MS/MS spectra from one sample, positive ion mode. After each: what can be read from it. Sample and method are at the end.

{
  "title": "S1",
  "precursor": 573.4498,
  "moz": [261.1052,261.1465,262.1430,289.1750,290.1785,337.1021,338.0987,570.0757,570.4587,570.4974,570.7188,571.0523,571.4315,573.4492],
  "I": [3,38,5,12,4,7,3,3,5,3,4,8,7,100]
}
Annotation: Tentative composition C36H61O5+. A better scan would help confirm this. Elutes at 564 s.

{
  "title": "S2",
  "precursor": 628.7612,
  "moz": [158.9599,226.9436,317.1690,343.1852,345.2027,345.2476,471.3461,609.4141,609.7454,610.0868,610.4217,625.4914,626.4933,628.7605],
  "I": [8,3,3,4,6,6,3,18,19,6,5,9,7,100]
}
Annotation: Reads as inorganic or metal-containing ion. A better scan would help confirm this. Estimated probability 0.73. Elutes at 565 s.

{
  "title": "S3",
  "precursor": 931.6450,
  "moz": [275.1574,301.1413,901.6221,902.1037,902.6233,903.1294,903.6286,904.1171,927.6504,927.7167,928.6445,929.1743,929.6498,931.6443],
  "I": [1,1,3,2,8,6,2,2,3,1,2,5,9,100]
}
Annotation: No annotation. Elutes at 566 s.

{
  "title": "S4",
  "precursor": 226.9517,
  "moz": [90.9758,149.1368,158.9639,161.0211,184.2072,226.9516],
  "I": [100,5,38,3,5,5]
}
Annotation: Likely salt cluster ion: C3H3O6Na4+. Estimated probability 0.97. Elutes at 567 s.

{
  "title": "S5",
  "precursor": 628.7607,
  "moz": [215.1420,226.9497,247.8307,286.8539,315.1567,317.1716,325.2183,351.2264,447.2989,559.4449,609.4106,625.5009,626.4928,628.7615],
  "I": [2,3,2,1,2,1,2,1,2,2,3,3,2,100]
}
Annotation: Reads as inorganic or metal-containing ion. A better scan would help confirm this. Estimated probability 0.76. Elutes at 567 s.

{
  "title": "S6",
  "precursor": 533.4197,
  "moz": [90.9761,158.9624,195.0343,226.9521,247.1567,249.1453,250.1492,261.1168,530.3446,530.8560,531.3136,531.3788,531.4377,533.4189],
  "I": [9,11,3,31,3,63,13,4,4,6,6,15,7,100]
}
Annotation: Tentative composition C31H58NaO5+. Elutes at 568 s.

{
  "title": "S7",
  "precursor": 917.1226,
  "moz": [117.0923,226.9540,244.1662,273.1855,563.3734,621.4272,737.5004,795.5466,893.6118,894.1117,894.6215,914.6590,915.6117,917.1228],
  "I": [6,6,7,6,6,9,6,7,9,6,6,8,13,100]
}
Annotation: Not annotated. Elutes at 571 s.

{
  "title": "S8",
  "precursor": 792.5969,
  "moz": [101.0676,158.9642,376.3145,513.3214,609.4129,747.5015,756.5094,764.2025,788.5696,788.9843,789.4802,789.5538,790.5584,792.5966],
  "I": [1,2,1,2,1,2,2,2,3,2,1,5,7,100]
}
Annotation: Tentative composition C44H83NNaO9+. This ion alone may not settle the call. Elutes at 573 s.

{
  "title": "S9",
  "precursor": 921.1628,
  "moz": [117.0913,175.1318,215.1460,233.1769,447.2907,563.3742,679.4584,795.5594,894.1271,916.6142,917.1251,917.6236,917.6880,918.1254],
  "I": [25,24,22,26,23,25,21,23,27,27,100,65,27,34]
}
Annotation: Small ions: 117.0913 C6H13O2+. Elutes at 576 s.

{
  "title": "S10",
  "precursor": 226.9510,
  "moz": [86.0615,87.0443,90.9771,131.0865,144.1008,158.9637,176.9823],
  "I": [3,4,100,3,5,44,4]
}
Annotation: Likely salt cluster ion: C3HO4F3Na3+. Estimated probability 0.97. Elutes at 577 s.

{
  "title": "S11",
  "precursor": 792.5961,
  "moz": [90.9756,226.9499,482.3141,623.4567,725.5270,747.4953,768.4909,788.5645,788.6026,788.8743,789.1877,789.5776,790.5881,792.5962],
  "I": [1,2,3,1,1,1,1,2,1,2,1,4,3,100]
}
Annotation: Tentative composition C44H83NNaO9+. This ion alone may not settle the call. Elutes at 578 s.

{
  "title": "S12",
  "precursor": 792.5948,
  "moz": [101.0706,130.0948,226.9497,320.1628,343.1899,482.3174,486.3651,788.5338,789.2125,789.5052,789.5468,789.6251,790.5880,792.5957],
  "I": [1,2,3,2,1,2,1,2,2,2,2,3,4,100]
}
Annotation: Tentative composition C44H83NNaO9+. This ion alone may not settle the call. Elutes at 579 s.

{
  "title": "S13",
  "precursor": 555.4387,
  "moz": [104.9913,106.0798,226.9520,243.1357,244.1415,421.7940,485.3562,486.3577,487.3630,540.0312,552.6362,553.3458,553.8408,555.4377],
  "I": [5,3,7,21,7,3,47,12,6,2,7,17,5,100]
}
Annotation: Tentative composition C36H59O4+. A better scan would help confirm this. Elutes at 579 s.

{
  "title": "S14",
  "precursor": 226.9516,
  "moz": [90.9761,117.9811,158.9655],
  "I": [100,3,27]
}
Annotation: Reads as inorganic or metal-containing ion. Estimated probability 0.80. Elutes at 581 s.

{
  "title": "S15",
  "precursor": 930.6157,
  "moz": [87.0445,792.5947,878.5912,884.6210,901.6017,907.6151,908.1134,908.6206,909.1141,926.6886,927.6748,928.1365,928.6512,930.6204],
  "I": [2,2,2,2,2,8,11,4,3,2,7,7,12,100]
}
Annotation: Small ions: 87.0445 C4H7O2+. Elutes at 582 s.

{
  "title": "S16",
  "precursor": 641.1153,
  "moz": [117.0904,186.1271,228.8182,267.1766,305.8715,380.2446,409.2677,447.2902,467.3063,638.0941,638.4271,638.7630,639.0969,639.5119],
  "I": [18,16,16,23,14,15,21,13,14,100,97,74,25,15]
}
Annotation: Tentative composition C30H25O16+. A better scan would help confirm this. Much of the strong signal is not assigned to this ion. Elutes at 584 s.

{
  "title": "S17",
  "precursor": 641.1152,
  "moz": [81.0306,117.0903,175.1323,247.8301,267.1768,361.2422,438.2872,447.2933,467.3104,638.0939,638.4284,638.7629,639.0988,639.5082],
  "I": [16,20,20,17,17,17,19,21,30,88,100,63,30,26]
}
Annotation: Tentative composition C30H25O16+. A better scan would help confirm this. Much of the strong signal is not assigned to this ion. Elutes at 585 s.

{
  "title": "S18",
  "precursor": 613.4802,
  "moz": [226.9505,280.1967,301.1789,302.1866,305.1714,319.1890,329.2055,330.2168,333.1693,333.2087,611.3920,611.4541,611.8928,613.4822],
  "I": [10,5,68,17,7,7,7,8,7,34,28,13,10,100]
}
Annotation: Tentative composition C39H65O5+. A better scan would help confirm this. Estimated probability 0.78. Elutes at 588 s.
Peak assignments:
  301.1789 C19H25O3+
  302.1866 C19H26O3+•
  319.1890 C19H27O4+
  330.2168 C21H30O3+•
  333.1693 C19H25O5+
  613.4822 C39H65O5+ (precursor)

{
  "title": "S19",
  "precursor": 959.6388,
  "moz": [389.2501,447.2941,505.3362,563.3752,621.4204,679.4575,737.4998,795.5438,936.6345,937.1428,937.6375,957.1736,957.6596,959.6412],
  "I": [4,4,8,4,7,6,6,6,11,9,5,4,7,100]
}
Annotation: Unassigned. Elutes at 589 s.

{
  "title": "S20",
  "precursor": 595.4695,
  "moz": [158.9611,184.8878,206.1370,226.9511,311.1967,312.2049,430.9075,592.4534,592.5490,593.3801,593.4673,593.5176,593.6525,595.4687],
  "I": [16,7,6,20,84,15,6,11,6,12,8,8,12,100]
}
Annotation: Tentative composition C39H63O4+. A better scan would help confirm this. Much of the strong signal is not assigned to this ion. Elutes at 590 s.

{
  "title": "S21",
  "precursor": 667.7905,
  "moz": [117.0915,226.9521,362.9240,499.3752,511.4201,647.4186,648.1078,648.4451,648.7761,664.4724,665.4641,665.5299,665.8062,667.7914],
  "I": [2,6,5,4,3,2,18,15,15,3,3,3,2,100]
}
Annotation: Reads as inorganic or metal-containing ion. A better scan would help confirm this. Estimated probability 0.78. Elutes at 592 s.

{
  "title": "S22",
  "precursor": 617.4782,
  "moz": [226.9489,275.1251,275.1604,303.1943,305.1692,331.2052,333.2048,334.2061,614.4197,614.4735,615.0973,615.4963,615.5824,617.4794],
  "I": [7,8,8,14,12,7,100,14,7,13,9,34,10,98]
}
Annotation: Tentative composition C38H65O6+. Estimated probability 0.59. Elutes at 593 s.
Peak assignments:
  303.1943 C19H27O3+
  331.2052 C24H27O+
  333.2048 C20H29O4+
  617.4794 C38H65O6+ (precursor)

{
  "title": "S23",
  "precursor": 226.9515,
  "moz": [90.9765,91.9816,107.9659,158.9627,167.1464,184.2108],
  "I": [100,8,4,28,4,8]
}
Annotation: Reads as inorganic or metal-containing ion. Estimated probability 0.80. Elutes at 594 s.

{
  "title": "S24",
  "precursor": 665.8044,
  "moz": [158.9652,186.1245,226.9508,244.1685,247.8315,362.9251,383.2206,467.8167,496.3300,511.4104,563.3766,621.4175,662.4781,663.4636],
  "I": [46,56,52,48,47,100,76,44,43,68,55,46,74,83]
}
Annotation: Reads as inorganic or metal-containing ion. A better scan would help confirm this. Estimated probability 0.78. Elutes at 595 s.

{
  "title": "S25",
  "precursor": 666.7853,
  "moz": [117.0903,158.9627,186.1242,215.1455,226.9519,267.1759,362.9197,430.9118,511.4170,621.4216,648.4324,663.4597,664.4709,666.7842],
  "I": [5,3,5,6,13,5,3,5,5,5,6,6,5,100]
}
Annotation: Reads as inorganic or metal-containing ion. A better scan would help confirm this. Estimated probability 0.78. Elutes at 596 s.

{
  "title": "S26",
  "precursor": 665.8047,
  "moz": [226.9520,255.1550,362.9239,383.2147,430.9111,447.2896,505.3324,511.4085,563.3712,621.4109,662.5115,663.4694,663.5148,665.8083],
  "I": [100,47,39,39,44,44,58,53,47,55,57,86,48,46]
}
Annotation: Reads as inorganic or metal-containing ion. A better scan would help confirm this. Estimated probability 0.78. Elutes at 596 s.

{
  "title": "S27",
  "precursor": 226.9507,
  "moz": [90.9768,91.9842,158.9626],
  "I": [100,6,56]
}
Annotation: Likely salt cluster ion: C3HO4F3Na3+. Estimated probability 0.97. Elutes at 597 s.

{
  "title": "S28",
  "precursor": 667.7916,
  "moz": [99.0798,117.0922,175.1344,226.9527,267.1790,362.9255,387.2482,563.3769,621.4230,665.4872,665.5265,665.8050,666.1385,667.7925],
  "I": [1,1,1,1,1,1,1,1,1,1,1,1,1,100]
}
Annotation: Reads as inorganic or metal-containing ion. A better scan would help confirm this. Estimated probability 0.78. Elutes at 597 s.

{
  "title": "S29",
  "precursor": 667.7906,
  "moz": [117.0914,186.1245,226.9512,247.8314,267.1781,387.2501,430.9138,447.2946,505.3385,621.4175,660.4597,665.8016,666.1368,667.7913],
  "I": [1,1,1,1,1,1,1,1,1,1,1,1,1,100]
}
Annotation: Reads as inorganic or metal-containing ion. A better scan would help confirm this. Estimated probability 0.78. Elutes at 598 s.

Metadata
Organism: Homo sapiens
Acquired on: maXis
Study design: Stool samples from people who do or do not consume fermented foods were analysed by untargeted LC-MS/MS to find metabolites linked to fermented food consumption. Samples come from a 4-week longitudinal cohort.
Sample: material: feces
Project: Danone fermentation study
Accession: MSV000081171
